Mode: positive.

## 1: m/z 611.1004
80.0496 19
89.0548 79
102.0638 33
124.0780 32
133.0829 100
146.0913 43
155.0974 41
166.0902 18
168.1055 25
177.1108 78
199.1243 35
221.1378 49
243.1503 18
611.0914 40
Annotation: By mass alone: 80.0496 C5H6N+. Retention 197 s.

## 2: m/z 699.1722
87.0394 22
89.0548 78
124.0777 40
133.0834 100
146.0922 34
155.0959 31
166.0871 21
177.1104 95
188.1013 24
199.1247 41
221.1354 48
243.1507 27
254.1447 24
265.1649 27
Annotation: No annotation. Retention 200 s.

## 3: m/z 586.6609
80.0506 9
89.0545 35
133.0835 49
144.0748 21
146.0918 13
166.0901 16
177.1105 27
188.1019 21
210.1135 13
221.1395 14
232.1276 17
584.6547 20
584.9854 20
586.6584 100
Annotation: By mass alone: 144.0748 C5H10N3O2+, 80.0506 C5H6N+. Retention 189 s.

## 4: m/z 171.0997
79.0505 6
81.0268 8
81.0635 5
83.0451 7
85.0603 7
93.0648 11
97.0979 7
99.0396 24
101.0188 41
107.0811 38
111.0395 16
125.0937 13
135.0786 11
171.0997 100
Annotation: Ion formula C9H15O3+; adduct and structure open. This scan alone may not settle the call. Much of the strong signal is not assigned to this ion. Retention 204 s.

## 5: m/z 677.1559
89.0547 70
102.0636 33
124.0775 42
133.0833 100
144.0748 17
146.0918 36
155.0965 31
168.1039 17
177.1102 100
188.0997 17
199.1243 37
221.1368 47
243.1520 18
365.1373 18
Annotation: By mass alone: 144.0748 C5H10N3O2+. Retention 200 s.

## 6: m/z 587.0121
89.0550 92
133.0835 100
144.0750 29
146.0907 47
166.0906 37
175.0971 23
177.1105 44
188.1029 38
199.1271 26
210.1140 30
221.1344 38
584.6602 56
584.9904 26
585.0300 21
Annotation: Not annotated. Retention 190 s.

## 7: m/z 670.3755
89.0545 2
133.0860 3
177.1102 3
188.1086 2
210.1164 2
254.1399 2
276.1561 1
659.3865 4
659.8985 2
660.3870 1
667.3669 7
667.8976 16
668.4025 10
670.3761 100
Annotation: No confident match or formula. Retention 182 s.

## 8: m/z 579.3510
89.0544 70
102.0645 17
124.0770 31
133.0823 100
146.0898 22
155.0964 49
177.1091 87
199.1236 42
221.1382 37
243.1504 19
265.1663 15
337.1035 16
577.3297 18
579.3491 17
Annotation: Tentative composition C32H51O9+. This ion alone may not settle the call. Much of the strong signal is not assigned to this ion. Retention 190 s.

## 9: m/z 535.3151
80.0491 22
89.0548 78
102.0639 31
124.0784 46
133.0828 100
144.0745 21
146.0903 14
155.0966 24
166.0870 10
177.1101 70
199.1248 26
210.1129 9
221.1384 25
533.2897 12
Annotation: By mass alone: 146.0903 C5H12N3O2+, 144.0745 C5H10N3O2+. Retention 188 s.

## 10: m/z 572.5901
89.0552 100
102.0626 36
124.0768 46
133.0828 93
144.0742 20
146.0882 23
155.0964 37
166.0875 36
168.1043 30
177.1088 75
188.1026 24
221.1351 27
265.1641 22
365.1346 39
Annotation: By mass alone: 124.0768 C7H10NO+. Retention 197 s.

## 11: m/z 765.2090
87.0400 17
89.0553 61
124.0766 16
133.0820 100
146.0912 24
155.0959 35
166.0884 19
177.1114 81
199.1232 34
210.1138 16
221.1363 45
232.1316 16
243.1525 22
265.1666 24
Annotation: By mass alone: 124.0766 C7H10NO+. Retention 202 s.

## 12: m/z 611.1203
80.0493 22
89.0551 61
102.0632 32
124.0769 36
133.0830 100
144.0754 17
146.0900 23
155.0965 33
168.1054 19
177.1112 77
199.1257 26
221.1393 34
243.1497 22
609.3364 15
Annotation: By mass alone: 124.0769 C7H10NO+, 80.0493 C5H6N+. Retention 198 s.

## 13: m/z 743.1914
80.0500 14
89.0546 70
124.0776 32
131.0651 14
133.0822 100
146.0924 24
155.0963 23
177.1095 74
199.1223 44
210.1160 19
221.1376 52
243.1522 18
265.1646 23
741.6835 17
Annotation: By mass alone: 80.0500 C5H6N+. Retention 201 s.

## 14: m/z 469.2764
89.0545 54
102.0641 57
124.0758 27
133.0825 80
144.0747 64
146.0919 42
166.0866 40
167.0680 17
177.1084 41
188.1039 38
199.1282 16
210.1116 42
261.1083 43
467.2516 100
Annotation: By mass alone: 144.0747 C5H10N3O2+, 102.0641 C3H8N3O+. Retention 184 s.

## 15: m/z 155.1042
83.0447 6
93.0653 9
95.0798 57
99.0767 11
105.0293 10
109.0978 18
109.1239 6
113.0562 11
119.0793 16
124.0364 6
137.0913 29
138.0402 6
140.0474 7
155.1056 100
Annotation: Mass differences fit C3H6 to 113.0562, CH2O2 to 109.0978. Retention 186 s.

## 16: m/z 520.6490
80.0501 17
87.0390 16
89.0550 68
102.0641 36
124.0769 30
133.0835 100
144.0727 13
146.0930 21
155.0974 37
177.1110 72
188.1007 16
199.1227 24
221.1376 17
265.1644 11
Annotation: By mass alone: 102.0641 C3H8N3O+, 80.0501 C5H6N+. Retention 187 s.

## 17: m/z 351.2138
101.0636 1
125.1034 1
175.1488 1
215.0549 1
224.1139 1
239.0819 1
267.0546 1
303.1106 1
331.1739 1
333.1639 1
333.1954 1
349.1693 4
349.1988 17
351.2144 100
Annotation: Tentative composition C18H32NaO5+. This scan alone may not settle the call. Retention 193 s.

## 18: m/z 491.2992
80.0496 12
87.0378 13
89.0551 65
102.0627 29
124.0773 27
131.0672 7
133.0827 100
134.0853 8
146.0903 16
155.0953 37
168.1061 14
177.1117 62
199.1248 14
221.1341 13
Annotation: By mass alone: 146.0903 C5H12N3O2+, 80.0496 C5H6N+. Retention 186 s.

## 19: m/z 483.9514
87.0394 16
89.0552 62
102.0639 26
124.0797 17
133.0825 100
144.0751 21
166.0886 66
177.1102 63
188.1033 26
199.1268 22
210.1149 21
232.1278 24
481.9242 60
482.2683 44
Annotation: Unassigned. Retention 185 s.

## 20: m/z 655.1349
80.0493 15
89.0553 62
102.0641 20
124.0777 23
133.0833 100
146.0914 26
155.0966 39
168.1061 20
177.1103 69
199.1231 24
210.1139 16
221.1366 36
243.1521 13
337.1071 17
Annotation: By mass alone: 102.0641 C3H8N3O+, 80.0493 C5H6N+. Retention 199 s.

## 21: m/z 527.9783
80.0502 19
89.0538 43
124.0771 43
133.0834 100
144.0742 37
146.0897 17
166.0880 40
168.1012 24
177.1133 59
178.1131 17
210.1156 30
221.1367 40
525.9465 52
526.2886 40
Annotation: By mass alone: 80.0502 C5H6N+. Retention 188 s.

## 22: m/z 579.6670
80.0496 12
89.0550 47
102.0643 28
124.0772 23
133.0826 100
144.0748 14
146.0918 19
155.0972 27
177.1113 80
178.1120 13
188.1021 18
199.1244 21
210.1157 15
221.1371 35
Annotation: By mass alone: 144.0748 C5H10N3O2+, 102.0643 C3H8N3O+, 80.0496 C5H6N+. Retention 189 s.

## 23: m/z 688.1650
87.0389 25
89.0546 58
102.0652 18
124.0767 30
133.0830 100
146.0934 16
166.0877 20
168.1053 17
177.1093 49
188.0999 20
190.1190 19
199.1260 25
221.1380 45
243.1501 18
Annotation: By mass alone: 124.0767 C7H10NO+. Retention 201 s.

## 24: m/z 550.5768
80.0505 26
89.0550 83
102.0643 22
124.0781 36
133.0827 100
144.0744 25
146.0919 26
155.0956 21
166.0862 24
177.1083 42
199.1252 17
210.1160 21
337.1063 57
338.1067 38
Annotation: By mass alone: 144.0744 C5H10N3O2+, 102.0643 C3H8N3O+, 80.0505 C5H6N+. Retention 195 s.

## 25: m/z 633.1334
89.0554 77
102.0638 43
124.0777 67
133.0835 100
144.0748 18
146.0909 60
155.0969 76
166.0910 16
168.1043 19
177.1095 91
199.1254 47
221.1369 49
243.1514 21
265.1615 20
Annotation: By mass alone: 144.0748 C5H10N3O2+. Retention 199 s.

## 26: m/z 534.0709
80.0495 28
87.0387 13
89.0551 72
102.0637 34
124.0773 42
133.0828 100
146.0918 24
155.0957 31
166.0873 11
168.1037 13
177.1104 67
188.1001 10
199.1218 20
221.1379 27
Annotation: By mass alone: 80.0495 C5H6N+. Retention 194 s.

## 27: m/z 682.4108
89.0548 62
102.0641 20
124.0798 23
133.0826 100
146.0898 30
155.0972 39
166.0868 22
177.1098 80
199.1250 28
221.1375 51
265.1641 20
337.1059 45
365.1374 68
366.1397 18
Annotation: By mass alone: 102.0641 C3H8N3O+. Retention 194 s.

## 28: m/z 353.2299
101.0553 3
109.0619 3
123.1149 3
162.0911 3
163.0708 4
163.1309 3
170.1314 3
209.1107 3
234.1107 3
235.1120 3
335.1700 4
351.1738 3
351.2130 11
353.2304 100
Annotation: By mass alone: 163.1309 C8H19O3+. Retention 204 s.

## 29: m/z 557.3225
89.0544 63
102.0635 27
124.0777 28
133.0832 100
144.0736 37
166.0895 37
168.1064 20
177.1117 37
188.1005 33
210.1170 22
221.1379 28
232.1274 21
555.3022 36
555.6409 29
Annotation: Tentative composition C28H49N2O7S+. This ion alone may not settle the call. Retention 188 s.

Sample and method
Organism or sample type: Homo sapiens
Instrument: maXis
Material: skin
Clinical group: healthy
Project: DrugMetabolism
MassIVE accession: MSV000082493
